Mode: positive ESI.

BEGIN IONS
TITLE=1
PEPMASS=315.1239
150.0625 12
149.0597 100 C9H9O2+
106.0387 3
105.0342 34 C7H5O+
END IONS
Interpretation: Likely Diethylene glycol dibenzoate, O=C(OCCOCCOC(=O)c1ccccc1)c1ccccc1 or a close isomer (C18H18O5, [M+H]+). (p = 0.89). Elutes at 417 s.
Structure candidates for C18H18O5 [M+H]+, most likely first: Diethylene glycol dibenzoate, O=C(OCCOCCOC(=O)c1ccccc1)c1ccccc1 0.42; other 0.58

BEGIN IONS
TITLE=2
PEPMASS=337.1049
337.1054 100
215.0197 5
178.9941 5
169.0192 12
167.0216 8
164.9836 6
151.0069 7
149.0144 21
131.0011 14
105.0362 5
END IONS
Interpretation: Ion formula C18H18NaO5+; adduct and structure open. This ion alone may not settle the call. Elutes at 819 s.

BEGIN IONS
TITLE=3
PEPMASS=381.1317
381.1320 100 C20H22NaO6+ precursor
239.0917 16 C12H15O5+
223.1006 6
221.0817 6 C12H13O4+
167.0341 8 C8H7O4+
149.0595 3 C9H9O2+
END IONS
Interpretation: Tentatively Triethylene glycol dibenzoate, O=C(OCCOCCOCCOC(=O)c1ccccc1)c1ccccc1 (C20H22O6, [M+Na]+). (p = 0.69). Elutes at 395 s.
Structure candidates for C20H22O6 [M+Na]+, most likely first: Triethylene glycol dibenzoate, O=C(OCCOCCOCCOC(=O)c1ccccc1)c1ccccc1 0.69; other 0.31

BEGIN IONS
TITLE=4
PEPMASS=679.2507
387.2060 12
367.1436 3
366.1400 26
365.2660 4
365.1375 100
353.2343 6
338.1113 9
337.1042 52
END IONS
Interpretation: Ranked ion formulas (unconfirmed): C35H39N2O12+ (100% of fragment height). Elutes at 332 s.

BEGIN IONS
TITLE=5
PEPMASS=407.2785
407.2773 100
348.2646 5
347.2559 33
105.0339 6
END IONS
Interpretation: Tentative composition C24H39O5+. Elutes at 485 s.

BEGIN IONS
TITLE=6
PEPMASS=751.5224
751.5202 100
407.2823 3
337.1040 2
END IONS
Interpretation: Tentative composition C37H76NaO13+. This ion alone may not settle the call. Elutes at 484 s.

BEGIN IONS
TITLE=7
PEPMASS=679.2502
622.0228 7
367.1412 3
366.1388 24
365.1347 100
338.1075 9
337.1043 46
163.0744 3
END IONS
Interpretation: Ranked ion formulas (unconfirmed): C35H39N2O12+ (81% of fragment height). Elutes at 819 s.

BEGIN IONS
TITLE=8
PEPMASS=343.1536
283.0297 6
248.9358 5
164.0787 11
163.0747 100 C10H11O2+
106.0367 7
105.0341 74 C7H5O+
END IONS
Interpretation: Likely Di(propylene glycol) dibenzoate, CC(COCC(C)OC(=O)c1ccccc1)OC(=O)c1ccccc1 or a close isomer (C20H22O5, [M+H]+). (p = 0.84). Elutes at 811 s.
Structure candidates for C20H22O5 [M+H]+, most likely first: Di(propylene glycol) dibenzoate, CC(COCC(C)OC(=O)c1ccccc1)OC(=O)c1ccccc1 0.31; 2-(2-benzoyloxypropoxy)propyl benzoate, CC(COC(=O)c1ccccc1)OCC(C)OC(=O)c1ccccc1 0.11; 3-(3-benzoyloxypropoxy)propyl benzoate, O=C(OCCCOCCCOC(=O)c1ccccc1)c1ccccc1 0.10; 2-(1-benzoyloxypropan-2-yloxy)propyl benzoate, CC(COC(=O)c1ccccc1)OC(C)COC(=O)c1ccccc1 0.09; other 0.39

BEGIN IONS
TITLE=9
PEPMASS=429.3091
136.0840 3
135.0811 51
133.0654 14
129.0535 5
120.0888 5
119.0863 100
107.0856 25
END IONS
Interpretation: Low-mass fragments fit 135.0811 C9H11O+, 119.0863 C9H11+, 107.0856 C8H11+. Ranked ion formulas (unconfirmed): C26H41N2O3+ (80% of fragment height). Elutes at 378 s.

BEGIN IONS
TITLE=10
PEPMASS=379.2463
379.2470 100 C20H36NaO5+ precursor
354.1997 3
353.2025 5
319.2253 26 C18H32NaO3+
301.2101 2
215.0224 2
130.9972 2 C4H3O5+
END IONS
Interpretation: Ion C20H36NaO5+, likely [M+Na]+ of C20H36O5; structure open. A better scan would help confirm this. (p = 0.90). Elutes at 412 s.
Structure candidates for C20H36O5 [M+Na]+, most likely first: 13-acetyloxy-12-hydroxyoctadec-9-enoic acid, CCCCCC(OC(C)=O)C(O)CC=CCCCCCCCC(=O)O 0.06; CCCCCCCCCCCCC(OC(C)=O)C1(O)C(O)C=CC1O 0.04; other 0.90

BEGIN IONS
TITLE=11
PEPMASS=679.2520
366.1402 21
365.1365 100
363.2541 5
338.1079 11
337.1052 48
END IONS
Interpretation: Ranked ion formulas (unconfirmed): C33H44O13P+ (100% of fragment height); C38H40NaO10+ (100% of fragment height). Elutes at 436 s.

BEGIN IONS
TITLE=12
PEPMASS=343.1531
285.0764 15 C16H13O5+
191.0311 6
183.0321 10
166.0204 9
165.0185 100 C8H5O4+
163.0757 25 C10H11O2+
141.0194 4
105.0343 31 C7H5O+
END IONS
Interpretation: Ion C20H23O5+, likely [M+H]+ of C20H22O5; structure open. (p = 0.84). Elutes at 389 s.
Structure candidates for C20H22O5 [M+H]+, most likely first: CC(C)CCc1c(O)cc(O)c2c1OC(c1ccc(O)cc1)CC2=O 0.06; CC(C)CCc1c(O)cc2c(c1O)C(=O)CC(c1ccc(O)cc1)O2 0.05; other 0.89

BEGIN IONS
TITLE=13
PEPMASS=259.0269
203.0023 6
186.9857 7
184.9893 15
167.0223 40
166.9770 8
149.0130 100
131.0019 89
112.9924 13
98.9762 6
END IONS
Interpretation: Reads as metal adduct ion. (p = 0.82). Elutes at 471 s.

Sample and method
Source given for the study: food metagenome
MS platform: maXis
Study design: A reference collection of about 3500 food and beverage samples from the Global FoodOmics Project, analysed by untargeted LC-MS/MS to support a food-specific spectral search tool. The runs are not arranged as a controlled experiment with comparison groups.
Material: food and beverage
Extract: ethanol
Method: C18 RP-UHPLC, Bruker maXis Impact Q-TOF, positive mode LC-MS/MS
Title: Global Foodomics dataset 3500
MassIVE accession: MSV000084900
